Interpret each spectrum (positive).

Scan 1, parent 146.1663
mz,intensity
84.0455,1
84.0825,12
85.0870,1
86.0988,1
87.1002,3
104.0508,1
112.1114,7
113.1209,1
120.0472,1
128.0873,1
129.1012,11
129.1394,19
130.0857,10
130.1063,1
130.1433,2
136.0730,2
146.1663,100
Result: Mass differences fit NH3 to 129.1394. Small ions: 129.1394 C7H17N2+. No confident formula. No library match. Eluted at 3.5 min.

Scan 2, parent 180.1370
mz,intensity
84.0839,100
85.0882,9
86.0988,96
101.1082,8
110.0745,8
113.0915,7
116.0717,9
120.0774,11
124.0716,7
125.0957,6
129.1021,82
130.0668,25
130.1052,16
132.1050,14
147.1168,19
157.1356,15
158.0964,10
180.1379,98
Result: Small ions: 147.1168 C11H15+, 101.1082 C5H13N2+. No confident formula. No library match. Eluted at 3.5 min.

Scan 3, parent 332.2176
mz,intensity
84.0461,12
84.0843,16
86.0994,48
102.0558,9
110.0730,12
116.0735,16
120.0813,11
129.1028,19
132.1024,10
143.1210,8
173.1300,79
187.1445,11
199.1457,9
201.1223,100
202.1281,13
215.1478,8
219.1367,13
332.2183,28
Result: Ion formula probably C15H30N3O5+. This scan alone may not settle the call. Eluted at 3.4 min.

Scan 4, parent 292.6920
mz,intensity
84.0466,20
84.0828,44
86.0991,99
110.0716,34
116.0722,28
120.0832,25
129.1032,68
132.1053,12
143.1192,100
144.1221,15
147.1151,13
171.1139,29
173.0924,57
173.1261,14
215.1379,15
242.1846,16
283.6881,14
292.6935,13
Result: No confident formula. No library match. Eluted at 3.4 min.

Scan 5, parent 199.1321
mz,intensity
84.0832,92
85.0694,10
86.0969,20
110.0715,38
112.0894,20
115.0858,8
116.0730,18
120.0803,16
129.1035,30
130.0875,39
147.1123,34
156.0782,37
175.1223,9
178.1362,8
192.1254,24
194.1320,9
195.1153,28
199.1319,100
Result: Small ions: 130.0875 C6H12NO2+, 129.1035 C6H13N2O+, 110.0715 C5H8N3+. No confident formula. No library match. Eluted at 3.3 min.

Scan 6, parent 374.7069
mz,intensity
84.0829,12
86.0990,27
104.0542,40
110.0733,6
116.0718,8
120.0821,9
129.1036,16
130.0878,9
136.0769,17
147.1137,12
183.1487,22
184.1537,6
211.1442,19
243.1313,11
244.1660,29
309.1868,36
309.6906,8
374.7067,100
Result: Small ions: 136.0769 C8H10NO+, 129.1036 C6H13N2O+, 120.0821 C8H10N+, 116.0718 C5H10NO2+. No confident formula. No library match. Eluted at 3.6 min.

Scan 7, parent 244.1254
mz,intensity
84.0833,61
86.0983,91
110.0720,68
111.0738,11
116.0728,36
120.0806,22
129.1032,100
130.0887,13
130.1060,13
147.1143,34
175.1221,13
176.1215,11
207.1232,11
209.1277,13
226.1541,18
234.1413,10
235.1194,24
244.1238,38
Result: Small ions: 129.1032 C6H13N2O+. No confident formula. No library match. Eluted at 3.5 min.

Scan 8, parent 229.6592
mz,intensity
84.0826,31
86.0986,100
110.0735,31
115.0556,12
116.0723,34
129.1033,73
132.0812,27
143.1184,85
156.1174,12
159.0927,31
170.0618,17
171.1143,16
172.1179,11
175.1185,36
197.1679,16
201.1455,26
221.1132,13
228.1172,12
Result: No confident formula. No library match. Eluted at 3.5 min.

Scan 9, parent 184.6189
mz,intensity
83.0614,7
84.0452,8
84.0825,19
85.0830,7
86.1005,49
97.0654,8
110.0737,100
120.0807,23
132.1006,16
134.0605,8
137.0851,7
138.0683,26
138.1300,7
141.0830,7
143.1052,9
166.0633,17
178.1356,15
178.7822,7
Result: No confident formula. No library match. Eluted at 3.5 min.

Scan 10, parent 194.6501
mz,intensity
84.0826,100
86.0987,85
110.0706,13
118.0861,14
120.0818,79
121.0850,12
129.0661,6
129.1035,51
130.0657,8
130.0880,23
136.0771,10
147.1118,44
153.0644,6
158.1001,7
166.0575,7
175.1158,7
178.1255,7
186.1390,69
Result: No confident formula. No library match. Eluted at 3.4 min.

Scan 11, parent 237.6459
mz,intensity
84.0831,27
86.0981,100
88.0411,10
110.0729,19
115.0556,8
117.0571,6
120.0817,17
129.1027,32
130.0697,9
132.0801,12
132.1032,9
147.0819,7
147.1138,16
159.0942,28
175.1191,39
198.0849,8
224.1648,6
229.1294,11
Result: No confident formula. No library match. Eluted at 3.6 min.

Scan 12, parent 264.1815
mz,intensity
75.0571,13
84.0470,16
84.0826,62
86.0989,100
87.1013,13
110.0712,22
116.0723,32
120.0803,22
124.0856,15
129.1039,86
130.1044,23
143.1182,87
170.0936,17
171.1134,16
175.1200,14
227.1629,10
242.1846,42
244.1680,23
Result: Small ions: 110.0712 C5H8N3+. No confident formula. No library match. Eluted at 3.6 min.

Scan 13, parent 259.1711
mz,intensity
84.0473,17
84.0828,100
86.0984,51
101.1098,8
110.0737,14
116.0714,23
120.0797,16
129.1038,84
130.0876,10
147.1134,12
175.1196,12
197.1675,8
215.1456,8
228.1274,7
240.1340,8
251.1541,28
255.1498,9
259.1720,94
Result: No confident formula. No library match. Eluted at 3.4 min.

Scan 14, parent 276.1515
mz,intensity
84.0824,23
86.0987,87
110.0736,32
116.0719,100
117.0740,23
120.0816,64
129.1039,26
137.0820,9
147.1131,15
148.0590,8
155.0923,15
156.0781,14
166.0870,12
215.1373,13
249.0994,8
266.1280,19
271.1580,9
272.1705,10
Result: Small ions: 147.1131 C6H15N2O2+, 120.0816 C8H10N+. No confident formula. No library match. Eluted at 3.3 min.

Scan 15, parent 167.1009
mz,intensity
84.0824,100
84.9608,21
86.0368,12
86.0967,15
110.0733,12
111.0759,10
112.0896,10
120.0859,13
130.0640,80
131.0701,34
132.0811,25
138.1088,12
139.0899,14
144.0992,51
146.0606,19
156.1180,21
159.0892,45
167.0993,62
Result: No confident formula. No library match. Eluted at 3.5 min.

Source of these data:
Sample origin: Mus musculus
Instrument: maXis
Extract: ethanol-water (9:1)
Health: SI, NASH, obese, CD8KO
Treatment: high-fat diet
Antibiotics: none
Method: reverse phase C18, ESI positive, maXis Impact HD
Time: 11 months
Material: feces
Strain: C57Bl/6
Genotype: Cd8a knockout
Project: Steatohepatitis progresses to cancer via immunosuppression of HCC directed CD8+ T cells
